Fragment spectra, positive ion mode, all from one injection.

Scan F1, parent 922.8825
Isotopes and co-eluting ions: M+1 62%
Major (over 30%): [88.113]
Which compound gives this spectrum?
Composition C58H116NO6+; not identified further. Likely class: Glycerolipids. This scan alone may not settle the call. Estimated probability 0.97. tR 1046 s. Collision energy 25.

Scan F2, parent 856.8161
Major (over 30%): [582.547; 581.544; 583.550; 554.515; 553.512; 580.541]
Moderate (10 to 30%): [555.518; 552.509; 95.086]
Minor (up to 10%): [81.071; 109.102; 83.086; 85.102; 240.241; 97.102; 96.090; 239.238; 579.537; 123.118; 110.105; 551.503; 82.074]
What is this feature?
Fragments with one fitting formula: 109.102 C8H13+, 97.102 C7H13+, 95.086 C7H11+, 85.102 C6H13+, 83.086 C6H11+, 81.071 C6H9+. tR 1047 s. Collision energy 25.

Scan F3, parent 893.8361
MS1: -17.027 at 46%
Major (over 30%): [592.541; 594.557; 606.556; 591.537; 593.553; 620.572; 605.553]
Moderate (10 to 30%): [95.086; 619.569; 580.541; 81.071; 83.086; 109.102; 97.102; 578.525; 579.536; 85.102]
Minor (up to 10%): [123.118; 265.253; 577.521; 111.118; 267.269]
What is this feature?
Composition C56H110NO6+; not identified further. What was isolated is the M+1 isotope of that ion. tR 1047 s. Collision energy 25.

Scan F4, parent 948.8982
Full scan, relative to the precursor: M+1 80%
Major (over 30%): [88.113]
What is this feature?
Ion formula probably C60H118NO6+. Estimated probability 0.82. tR 1047 s. Collision energy 25.

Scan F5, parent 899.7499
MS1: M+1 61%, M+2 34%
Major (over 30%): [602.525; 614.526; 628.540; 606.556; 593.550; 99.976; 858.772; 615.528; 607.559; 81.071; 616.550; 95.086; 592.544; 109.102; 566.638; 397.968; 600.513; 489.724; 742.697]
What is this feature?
Composition C55H104KO6+; not identified further. This ion alone may not settle the call. tR 1048 s. Collision energy 25.

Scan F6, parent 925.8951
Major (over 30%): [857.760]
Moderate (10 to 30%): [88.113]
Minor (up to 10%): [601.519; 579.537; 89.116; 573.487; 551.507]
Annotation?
Composition C57H117N2O6+; not identified further. This ion alone may not settle the call. Some main peaks are unassigned, so the spectrum may be mixed. The spectrum may be mixed. tR 1048 s. Collision energy 25.

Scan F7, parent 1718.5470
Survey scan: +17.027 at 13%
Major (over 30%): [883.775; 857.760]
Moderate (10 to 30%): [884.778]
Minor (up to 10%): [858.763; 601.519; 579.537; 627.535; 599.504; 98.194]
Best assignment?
Ion formula probably C110H205O12+. This ion alone may not settle the call. Some main peaks are unassigned, so the spectrum may be mixed. tR 1049 s. Collision energy 25.

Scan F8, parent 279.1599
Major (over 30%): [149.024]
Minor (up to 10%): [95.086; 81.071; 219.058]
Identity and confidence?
Ion C16H23O4+, likely [M+H]+ of C16H22O4; structure open. Likely class: Benzene and substituted derivatives. Estimated probability 0.98. The spectrum may be mixed. tR 1049 s. Collision energy 25.
Ranked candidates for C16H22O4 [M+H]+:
30% Dibutyl phthalate, CCCCOC(=O)c1ccccc1C(=O)OCCCC
7% Diisobutyl phthalate, CC(C)COC(=O)c1ccccc1C(=O)OCC(C)C
5% MEHP, CCCCC(CC)COC(=O)c1ccccc1C(=O)O
58% other
Peak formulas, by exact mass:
95.086 = C7H11+
149.024 = C8H5O3+

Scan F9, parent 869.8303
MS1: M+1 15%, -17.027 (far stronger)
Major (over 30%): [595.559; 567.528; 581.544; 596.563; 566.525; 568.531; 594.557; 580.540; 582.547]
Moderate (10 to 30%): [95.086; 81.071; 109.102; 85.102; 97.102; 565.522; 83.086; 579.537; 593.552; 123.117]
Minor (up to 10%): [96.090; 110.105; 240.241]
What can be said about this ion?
Fragments with one fitting formula: 123.117 C9H15+, 109.102 C8H13+, 97.102 C7H13+, 95.086 C7H11+, 85.102 C6H13+, 83.086 C6H11+, 81.071 C6H9+. tR 1050 s. Collision energy 25.

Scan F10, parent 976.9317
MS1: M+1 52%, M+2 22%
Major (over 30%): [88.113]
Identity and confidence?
Ion formula probably C62H122NO6+. This scan alone may not settle the call. Estimated probability 0.80. tR 1054 s. Collision energy 25.

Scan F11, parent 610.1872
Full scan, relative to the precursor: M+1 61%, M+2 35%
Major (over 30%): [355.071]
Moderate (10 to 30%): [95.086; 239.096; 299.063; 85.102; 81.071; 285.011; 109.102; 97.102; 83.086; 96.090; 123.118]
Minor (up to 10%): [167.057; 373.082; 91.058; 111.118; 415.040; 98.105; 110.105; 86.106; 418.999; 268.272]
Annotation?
Likely siloxane background ion. This scan alone may not settle the call. Estimated probability 0.93. tR 1054 s. Collision energy 25.

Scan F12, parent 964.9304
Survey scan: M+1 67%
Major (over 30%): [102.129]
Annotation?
Ion formula probably C61H122NO6+. This scan alone may not settle the call. Estimated probability 0.84. tR 1054 s. Collision energy 25.

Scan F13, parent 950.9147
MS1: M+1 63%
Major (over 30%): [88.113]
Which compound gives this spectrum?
Ion formula probably C60H120NO6+. This scan alone may not settle the call. Estimated probability 0.80. tR 1054 s. Collision energy 25.

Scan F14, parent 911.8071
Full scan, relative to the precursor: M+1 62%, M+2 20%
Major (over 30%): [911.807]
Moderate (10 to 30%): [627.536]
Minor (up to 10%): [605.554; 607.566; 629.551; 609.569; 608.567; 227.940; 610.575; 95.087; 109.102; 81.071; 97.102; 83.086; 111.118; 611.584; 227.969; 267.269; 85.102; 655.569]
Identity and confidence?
Ion C57H108NaO6+, likely [M+Na]+ of C57H108O6; structure open. Likely class: Glycerolipids. Estimated probability 0.81. tR 1054 s. Collision energy 25.
Peak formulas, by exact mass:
81.071 = C6H9+
83.086 = C6H11+
85.102 = C6H13+
95.087 = C7H11+
97.102 = C7H13+
109.102 = C8H13+
111.118 = C8H15+
607.566 = C37H76NaO4+
627.536 = C39H72NaO4+
629.551 = C39H74NaO4+
655.569 = C41H76NaO4+
911.807 = precursor

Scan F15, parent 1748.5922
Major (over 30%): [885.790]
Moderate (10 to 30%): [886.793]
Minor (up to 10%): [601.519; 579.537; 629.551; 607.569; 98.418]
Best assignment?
Composition C110H212NaO12+; not identified further. This ion alone may not settle the call. Some main peaks are unassigned, so the spectrum may be mixed. tR 1055 s. Collision energy 25.

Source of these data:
Organism or sample type: Mus musculus
MS platform: Thermo Q Exactive Plus Orbitrap
Treatment: normal diet
Method: positive mode, reversed phase C18
Material: liver
Time: 16 weeks
Genotype: wild type
Sample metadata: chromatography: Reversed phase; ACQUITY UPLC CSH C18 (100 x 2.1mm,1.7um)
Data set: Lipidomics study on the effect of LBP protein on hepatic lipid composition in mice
